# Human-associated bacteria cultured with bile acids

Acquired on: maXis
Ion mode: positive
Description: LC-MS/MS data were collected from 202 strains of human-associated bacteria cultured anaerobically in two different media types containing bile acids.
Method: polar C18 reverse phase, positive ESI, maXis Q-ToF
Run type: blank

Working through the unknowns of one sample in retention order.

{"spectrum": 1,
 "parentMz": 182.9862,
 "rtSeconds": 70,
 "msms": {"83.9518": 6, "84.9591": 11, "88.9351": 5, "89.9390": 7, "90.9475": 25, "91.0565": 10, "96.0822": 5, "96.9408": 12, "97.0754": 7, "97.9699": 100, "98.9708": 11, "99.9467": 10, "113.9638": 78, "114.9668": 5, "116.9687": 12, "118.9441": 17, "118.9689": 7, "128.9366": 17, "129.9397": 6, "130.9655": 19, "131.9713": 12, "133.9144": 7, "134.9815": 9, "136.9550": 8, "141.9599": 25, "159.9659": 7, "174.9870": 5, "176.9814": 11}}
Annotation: Reads as inorganic or metal-containing ion.

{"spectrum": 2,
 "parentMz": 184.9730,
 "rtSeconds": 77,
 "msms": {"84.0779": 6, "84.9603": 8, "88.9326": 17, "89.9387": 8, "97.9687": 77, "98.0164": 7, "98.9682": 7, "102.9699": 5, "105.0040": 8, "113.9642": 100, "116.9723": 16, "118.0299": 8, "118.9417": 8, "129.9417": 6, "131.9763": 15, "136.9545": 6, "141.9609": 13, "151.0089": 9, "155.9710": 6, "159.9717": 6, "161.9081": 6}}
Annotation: Reads as inorganic or metal-containing ion.

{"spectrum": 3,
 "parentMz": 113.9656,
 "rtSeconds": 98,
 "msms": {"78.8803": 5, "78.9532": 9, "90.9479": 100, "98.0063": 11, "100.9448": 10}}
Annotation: Reads as inorganic or metal-containing ion.

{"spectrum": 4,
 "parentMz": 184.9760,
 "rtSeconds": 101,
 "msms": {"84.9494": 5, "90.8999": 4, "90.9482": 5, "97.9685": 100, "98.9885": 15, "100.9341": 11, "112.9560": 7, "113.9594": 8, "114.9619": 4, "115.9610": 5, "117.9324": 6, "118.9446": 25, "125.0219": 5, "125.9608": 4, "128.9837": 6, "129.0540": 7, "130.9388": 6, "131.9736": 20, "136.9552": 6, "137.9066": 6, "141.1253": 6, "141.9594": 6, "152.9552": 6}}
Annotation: Reads as inorganic or metal-containing ion.

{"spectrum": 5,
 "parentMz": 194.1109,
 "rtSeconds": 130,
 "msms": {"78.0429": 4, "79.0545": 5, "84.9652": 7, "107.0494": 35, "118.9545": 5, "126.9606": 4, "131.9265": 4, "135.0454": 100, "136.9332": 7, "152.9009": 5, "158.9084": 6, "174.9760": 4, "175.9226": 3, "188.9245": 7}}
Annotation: Unassigned.

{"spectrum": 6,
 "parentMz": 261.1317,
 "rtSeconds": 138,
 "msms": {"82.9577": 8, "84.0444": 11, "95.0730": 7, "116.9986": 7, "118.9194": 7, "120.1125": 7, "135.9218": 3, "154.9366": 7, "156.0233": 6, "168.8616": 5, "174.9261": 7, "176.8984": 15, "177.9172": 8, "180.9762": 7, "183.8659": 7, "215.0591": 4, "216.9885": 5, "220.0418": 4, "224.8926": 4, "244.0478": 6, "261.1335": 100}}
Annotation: Mass differences fit C2H8NO4P to 120.1125. Small ions: 120.1125 C4H14N3O+, 84.0444 C4H6NO+. Often a marker: 84.0444 (glutamate or glutamine fragment); isomers are possible.

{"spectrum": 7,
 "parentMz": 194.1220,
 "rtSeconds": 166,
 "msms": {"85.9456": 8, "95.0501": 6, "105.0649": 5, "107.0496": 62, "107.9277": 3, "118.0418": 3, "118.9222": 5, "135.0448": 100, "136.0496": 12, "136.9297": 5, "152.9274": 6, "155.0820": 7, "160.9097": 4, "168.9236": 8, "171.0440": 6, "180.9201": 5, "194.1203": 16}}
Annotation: No confident match or formula.

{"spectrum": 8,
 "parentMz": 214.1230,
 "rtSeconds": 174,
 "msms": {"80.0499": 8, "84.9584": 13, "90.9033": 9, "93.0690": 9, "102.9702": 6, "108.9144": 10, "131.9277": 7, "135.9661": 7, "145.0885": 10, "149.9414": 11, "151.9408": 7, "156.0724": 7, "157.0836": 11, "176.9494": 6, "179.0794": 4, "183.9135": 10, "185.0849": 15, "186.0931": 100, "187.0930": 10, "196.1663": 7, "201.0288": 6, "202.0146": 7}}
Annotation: Composition C14H16NO+; not identified further. A better scan would help confirm this.

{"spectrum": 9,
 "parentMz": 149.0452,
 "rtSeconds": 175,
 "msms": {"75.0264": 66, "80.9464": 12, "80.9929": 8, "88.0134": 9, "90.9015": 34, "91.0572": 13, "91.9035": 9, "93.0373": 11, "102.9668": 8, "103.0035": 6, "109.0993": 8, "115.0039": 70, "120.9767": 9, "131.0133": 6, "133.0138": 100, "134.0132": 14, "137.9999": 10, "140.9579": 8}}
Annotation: Reads as aluminium adduct ion (AlC4H12NOS+).

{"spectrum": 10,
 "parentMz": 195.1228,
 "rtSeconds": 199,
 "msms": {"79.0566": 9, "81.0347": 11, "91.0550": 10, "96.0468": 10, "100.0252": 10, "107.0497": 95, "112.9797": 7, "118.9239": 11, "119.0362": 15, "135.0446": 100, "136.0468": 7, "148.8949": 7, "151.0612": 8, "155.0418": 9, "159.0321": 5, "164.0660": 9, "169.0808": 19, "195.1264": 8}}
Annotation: Small ions: 91.0550 C7H7+.

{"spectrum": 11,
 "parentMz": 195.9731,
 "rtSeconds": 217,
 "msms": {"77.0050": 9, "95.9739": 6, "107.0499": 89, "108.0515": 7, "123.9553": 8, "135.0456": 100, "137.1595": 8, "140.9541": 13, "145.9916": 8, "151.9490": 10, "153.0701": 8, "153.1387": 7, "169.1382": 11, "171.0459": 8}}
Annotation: Unassigned.

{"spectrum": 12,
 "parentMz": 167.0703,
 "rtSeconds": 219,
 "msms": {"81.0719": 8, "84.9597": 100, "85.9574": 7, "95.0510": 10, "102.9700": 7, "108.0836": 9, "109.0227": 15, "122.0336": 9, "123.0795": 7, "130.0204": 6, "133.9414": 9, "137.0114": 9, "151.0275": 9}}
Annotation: Ion C9H11O3+, likely [M+H]+ of C9H10O3; structure open. Much of the strong signal is not assigned to this ion.

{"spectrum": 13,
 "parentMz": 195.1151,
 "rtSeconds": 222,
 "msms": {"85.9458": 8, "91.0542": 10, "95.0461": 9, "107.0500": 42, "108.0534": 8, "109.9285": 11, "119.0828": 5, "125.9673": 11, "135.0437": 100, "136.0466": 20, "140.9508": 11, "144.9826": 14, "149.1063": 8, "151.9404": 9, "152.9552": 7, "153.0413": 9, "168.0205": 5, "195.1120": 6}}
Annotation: Small ions: 107.0500 C7H7O+, 91.0542 C7H7+.

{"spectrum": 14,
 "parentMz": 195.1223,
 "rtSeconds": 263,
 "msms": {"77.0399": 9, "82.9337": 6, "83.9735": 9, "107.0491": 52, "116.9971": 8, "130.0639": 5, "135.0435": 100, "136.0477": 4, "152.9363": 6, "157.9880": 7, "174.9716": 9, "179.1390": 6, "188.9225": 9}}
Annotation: Tentative composition C11H16NO2+. The selected precursor is its M+1 isotope peak.

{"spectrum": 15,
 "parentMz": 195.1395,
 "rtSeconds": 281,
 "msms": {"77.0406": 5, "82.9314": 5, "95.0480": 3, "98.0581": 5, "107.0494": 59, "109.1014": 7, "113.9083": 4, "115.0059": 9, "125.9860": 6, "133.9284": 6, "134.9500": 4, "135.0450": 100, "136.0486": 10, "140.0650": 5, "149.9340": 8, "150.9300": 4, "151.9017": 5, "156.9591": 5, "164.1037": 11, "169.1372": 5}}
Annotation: Small ions: 109.1014 C8H13+, 107.0494 C7H7O+.
